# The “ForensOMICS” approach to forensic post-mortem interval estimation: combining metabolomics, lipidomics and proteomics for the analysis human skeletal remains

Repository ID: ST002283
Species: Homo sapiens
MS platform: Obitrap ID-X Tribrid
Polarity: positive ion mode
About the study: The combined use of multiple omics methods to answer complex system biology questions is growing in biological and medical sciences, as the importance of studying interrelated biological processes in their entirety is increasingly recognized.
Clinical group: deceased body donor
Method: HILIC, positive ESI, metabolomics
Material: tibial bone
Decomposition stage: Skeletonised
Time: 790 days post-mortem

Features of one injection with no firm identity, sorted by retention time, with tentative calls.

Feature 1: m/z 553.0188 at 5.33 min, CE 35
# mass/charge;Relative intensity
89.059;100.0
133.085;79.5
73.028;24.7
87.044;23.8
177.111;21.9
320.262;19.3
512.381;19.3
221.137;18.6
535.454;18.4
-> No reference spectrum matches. No confident formula. The spectrum may be mixed.

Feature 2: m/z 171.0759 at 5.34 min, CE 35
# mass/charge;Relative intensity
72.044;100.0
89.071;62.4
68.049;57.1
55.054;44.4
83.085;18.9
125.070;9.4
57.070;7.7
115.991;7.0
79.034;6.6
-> Ion C7H11N2O3+, likely [M+H]+ of C7H10N2O3; structure open. The spectrum may be mixed.
Possible structures for C7H10N2O3 [M+H]+ (probability): O=C(O)CNC(=O)C1CC=CN1 (in silico), p=10%; something else, p=90%
Assigned peaks: 55.054: C4H7+ (loss of C3H4N2O3); 57.070: C4H9+ (loss of C3H2N2O3); 68.049: C4H6N+ (loss of C3H5NO3); 72.044: C3H6NO+ (loss of C4H5NO2); 83.085: C6H11+ (loss of CN2O3); 89.071: C3H9N2O+ (loss of C4H2O2); 125.070: C6H9N2O+ (loss of CH2O2)

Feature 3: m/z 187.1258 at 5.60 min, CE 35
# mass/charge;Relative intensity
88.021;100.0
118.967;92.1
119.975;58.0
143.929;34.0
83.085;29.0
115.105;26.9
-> Composition C9H19N2S+; not identified further. A better scan would help confirm this. Much of the strong signal is not assigned to this ion.

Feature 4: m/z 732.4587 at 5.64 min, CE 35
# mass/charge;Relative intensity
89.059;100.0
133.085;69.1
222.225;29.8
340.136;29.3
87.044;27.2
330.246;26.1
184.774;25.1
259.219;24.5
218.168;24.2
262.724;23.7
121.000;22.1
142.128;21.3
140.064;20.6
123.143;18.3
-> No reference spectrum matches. No confident formula. The spectrum may be mixed.

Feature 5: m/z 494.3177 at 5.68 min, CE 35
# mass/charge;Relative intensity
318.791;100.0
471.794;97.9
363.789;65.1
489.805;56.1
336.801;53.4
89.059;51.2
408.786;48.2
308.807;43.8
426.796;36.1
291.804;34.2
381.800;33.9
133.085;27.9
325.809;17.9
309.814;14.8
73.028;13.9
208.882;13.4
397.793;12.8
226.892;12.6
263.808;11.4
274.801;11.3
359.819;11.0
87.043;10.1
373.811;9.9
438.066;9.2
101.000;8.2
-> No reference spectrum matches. No confident formula. The spectrum may be mixed.

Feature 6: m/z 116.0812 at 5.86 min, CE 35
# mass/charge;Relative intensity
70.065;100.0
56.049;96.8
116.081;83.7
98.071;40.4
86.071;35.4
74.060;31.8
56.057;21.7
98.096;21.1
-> Ion C4H10N3O+, likely [M+H]+ of C4H9N3O; structure open.
Assigned peaks: 56.049: C3H6N+ (loss of CH4N2O); 74.060: C3H8NO+ (loss of CH2N2); 86.071: C3H8N3+ (loss of CH2O); 98.071: C4H8N3+ (loss of H2O); 116.081: C4H10N3O+ precursor

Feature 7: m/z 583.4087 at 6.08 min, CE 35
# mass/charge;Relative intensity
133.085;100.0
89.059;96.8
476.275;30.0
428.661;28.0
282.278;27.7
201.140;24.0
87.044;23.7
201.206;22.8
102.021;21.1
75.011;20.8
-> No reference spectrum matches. No confident formula. The spectrum may be mixed.

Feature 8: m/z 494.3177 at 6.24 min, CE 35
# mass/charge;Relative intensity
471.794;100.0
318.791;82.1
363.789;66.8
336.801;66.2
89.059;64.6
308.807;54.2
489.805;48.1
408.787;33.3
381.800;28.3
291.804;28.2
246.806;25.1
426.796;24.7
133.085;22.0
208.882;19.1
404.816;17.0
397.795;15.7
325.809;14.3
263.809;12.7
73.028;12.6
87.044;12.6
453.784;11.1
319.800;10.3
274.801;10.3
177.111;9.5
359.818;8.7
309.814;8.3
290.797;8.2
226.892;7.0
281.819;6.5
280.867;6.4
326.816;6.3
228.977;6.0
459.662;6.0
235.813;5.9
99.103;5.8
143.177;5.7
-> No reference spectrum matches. No confident formula. The spectrum may be mixed.

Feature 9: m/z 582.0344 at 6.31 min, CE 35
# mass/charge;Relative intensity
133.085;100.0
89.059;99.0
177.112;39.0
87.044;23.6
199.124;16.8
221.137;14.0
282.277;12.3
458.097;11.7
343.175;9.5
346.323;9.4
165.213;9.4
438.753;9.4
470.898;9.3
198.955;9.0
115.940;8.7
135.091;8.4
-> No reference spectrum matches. No confident formula. The spectrum may be mixed.

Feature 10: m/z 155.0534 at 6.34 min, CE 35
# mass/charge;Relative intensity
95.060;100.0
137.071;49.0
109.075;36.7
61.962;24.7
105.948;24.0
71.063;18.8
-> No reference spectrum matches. No confident formula.

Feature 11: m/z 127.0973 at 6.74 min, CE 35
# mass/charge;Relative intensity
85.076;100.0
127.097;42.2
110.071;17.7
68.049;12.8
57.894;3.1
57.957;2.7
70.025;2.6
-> Ion C5H11N4+, likely [M+H]+ of C5H10N4; structure open. Likely class: Organonitrogen compounds. The spectrum may be mixed.
Possible structures for C5H10N4 [M+H]+ (probability): 2-(3-cyanopropyl)guanidine, N#CCCCN=C(N)N, p=31%; 5,6-dihydro-1H-pyridazine-2-carboximidamide, N=C(N)N1C=CCCN1, p=4%; something else, p=65%
Assigned peaks: 68.049: C4H6N+ (loss of CH5N3); 85.076: C4H9N2+ (loss of CH2N2); 110.071: C5H8N3+ (loss of NH3); 127.097: C5H11N4+ precursor

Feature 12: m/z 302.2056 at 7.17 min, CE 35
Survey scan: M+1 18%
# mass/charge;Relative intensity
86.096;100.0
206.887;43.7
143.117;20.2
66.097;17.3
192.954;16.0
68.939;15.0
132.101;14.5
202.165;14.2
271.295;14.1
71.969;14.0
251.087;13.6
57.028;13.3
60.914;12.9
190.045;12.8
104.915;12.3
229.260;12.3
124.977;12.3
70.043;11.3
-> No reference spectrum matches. No confident formula.

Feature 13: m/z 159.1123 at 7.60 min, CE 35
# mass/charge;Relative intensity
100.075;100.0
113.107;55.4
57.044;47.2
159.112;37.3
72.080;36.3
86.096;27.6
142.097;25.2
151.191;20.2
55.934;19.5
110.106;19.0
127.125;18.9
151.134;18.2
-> Ion C7H15N2O2+, likely [M+H]+ of C7H14N2O2; structure open. The spectrum may be mixed.
Assigned peaks: 57.044: C2H5N2+ (loss of C5H10O2); 72.080: C4H10N+ (loss of C3H5NO2); 86.096: C5H12N+ (loss of C2H3NO2); 100.075: C5H10NO+ (loss of C2H5NO); 113.107: C6H13N2+ (loss of CH2O2); 159.112: C7H15N2O2+ precursor

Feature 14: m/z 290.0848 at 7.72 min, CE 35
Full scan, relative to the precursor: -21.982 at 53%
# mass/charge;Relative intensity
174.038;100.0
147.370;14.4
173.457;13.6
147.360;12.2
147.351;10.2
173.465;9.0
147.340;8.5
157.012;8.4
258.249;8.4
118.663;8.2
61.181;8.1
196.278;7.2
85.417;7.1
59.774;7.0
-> Ion C10H13N5NaO4+, likely [M+Na]+ of C10H13N5O4; structure open.
Possible structures for C10H13N5O4 [M+Na]+ (probability): 2'-Deoxyguanosine, N=c1nc(O)c2ncn(C3CC(O)C(CO)O3)c2[nH]1, p=43%; Nc1nc(=O)c2ncn(C3OC(CO)CC3O)c2[nH]1, p=5%; something else, p=52%
Assigned peaks: 174.038: C5H5N5NaO+ (loss of C5H8O3)

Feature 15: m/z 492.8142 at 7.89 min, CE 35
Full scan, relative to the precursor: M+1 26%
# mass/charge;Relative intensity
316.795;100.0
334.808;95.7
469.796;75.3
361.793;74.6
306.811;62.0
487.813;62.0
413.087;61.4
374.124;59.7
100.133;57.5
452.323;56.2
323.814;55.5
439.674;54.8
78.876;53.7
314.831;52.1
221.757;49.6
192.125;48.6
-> Reads as inorganic or metal-containing ion.

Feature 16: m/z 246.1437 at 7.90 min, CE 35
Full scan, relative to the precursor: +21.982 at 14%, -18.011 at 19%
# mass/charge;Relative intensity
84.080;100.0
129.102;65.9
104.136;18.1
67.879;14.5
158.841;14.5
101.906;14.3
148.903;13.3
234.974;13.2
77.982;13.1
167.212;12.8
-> Tentative composition C10H20N3O4+.
Assigned peaks: 84.080: C5H10N+ (loss of C5H10N2O4); 129.102: C6H13N2O+ (loss of C4H7NO3)
